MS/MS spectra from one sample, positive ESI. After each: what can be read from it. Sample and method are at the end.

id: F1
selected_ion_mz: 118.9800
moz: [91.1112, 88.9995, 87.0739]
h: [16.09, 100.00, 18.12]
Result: Likely inorganic or metal-containing ion. A better scan would help confirm this. Confidence 0.78. Retention 696 s.

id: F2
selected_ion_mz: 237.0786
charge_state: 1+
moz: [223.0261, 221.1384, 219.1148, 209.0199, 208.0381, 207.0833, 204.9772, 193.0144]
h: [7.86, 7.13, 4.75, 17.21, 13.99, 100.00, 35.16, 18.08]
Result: Likely siloxane background ion. A better scan would help confirm this. Confidence 0.93. Retention 688 s.

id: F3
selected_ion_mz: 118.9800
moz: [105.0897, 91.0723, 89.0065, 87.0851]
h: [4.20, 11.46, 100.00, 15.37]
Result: Likely inorganic or metal-containing ion. A better scan would help confirm this. Confidence 0.78. Retention 693 s.

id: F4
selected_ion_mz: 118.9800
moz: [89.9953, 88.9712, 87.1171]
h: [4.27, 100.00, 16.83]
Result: Likely inorganic or metal-containing ion. A better scan would help confirm this. Confidence 0.78. Retention 691 s.

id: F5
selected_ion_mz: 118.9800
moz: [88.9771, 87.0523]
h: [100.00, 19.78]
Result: Likely inorganic or metal-containing ion. A better scan would help confirm this. Confidence 0.78. Retention 686 s.

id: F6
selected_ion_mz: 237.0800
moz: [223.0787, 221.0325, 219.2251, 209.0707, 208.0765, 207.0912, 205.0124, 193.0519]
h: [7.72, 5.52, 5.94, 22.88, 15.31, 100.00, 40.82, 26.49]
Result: Likely siloxane background ion. A better scan would help confirm this. Confidence 0.89. Retention 696 s.

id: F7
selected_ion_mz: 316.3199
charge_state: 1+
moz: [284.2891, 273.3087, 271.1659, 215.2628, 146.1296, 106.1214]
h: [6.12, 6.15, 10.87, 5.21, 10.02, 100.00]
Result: Ion formula probably C19H42NO2+. A better scan would help confirm this. Much of the strong signal is not assigned to this ion. Retention 686 s.

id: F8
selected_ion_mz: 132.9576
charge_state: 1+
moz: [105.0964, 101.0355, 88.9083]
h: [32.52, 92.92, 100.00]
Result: Likely inorganic or metal-containing ion. A better scan would help confirm this. Confidence 0.73. Retention 691 s.

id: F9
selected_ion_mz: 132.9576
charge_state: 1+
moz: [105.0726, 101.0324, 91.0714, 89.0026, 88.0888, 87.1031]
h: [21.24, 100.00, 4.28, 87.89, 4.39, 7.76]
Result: Likely inorganic or metal-containing ion. A better scan would help confirm this. Confidence 0.66. Retention 694 s.

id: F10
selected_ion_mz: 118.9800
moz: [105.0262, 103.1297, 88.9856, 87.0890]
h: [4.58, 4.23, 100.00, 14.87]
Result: Likely inorganic or metal-containing ion. A better scan would help confirm this. Confidence 0.78. Retention 690 s.

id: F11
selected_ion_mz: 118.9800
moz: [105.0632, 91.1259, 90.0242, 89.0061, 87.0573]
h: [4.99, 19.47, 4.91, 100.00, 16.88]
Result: Likely inorganic or metal-containing ion. A better scan would help confirm this. Confidence 0.78. Retention 687 s.

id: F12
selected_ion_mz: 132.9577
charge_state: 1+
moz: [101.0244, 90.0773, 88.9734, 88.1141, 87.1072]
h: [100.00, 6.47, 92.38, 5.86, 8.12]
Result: Likely inorganic or metal-containing ion. A better scan would help confirm this. Confidence 0.76. Retention 687 s.

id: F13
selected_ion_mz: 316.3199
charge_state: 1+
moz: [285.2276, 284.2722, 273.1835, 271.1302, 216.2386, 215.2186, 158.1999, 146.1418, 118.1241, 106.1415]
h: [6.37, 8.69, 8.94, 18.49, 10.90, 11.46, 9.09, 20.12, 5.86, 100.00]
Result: Ion formula probably C19H42NO2+. A better scan would help confirm this. Much of the strong signal is not assigned to this ion. Retention 687 s.

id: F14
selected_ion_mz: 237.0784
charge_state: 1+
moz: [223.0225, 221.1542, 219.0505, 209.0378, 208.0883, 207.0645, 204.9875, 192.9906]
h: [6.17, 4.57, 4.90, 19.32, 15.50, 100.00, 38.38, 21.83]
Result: Likely siloxane background ion. A better scan would help confirm this. Confidence 0.93. Retention 692 s.

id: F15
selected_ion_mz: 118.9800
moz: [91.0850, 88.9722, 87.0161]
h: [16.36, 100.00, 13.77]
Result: Likely inorganic or metal-containing ion. A better scan would help confirm this. Confidence 0.78. Retention 692 s.

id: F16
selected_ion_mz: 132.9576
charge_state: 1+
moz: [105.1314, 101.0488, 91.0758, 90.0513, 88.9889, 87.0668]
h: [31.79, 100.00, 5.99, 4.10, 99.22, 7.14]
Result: Likely inorganic or metal-containing ion. A better scan would help confirm this. Confidence 0.75. Retention 692 s.

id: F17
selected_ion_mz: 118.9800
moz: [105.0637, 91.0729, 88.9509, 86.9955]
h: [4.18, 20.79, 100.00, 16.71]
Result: Likely inorganic or metal-containing ion. A better scan would help confirm this. Confidence 0.78. Retention 695 s.

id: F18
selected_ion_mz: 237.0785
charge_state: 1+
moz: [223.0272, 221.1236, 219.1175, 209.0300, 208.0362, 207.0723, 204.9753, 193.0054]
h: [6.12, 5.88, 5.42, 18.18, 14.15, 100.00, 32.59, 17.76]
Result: Likely siloxane background ion. A better scan would help confirm this. Confidence 0.93. Retention 689 s.

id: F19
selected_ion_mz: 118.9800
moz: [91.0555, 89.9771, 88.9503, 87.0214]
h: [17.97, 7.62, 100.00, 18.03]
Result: Likely inorganic or metal-containing ion. A better scan would help confirm this. Confidence 0.77. Retention 695 s.

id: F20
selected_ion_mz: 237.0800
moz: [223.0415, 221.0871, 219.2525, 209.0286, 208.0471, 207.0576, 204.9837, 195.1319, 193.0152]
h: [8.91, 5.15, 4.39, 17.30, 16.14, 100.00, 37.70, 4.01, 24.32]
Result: Likely siloxane background ion. A better scan would help confirm this. Confidence 0.91. Retention 693 s.

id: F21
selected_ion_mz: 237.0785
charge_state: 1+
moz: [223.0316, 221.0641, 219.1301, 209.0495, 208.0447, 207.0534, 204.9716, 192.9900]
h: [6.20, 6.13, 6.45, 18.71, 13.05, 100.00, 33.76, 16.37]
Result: Likely siloxane background ion. A better scan would help confirm this. Confidence 0.93. Retention 686 s.

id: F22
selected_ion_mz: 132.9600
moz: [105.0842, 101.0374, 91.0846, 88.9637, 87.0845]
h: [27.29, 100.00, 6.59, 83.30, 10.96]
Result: Likely inorganic or metal-containing ion. A better scan would help confirm this. Confidence 0.78. Retention 693 s.

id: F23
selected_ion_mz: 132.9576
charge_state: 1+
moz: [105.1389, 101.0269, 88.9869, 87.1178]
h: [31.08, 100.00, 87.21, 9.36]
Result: Likely inorganic or metal-containing ion. A better scan would help confirm this. Confidence 0.68. Retention 690 s.

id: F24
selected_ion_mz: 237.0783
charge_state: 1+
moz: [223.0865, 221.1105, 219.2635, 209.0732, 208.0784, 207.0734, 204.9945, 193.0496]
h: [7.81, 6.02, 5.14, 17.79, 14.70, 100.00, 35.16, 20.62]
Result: Likely siloxane background ion. A better scan would help confirm this. Confidence 0.93. Retention 694 s.

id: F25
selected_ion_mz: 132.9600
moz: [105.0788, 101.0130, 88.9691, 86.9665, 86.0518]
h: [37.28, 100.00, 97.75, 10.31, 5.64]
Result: Likely inorganic or metal-containing ion. A better scan would help confirm this. Confidence 0.78. Retention 688 s.

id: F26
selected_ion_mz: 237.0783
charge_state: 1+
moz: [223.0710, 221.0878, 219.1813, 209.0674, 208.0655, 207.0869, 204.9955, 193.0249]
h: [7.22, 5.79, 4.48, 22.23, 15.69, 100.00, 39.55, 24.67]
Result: Likely siloxane background ion. A better scan would help confirm this. Confidence 0.93. Retention 695 s.

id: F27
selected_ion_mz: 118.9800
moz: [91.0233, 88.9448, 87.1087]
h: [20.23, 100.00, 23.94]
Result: Likely inorganic or metal-containing ion. A better scan would help confirm this. Confidence 0.78. Retention 688 s.

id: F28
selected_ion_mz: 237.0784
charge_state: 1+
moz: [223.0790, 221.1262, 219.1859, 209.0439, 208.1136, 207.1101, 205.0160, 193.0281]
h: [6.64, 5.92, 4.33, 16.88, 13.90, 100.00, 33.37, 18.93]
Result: Likely siloxane background ion. A better scan would help confirm this. Confidence 0.93. Retention 691 s.

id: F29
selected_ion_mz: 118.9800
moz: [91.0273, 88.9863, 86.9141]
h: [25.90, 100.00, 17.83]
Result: Likely inorganic or metal-containing ion. A better scan would help confirm this. Confidence 0.78. Retention 694 s.

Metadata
Organism: Homo sapiens
Acquired on: LTQ Orbitrap Velos (Thermo Scientific)
Run details: material: maternal plasma
Data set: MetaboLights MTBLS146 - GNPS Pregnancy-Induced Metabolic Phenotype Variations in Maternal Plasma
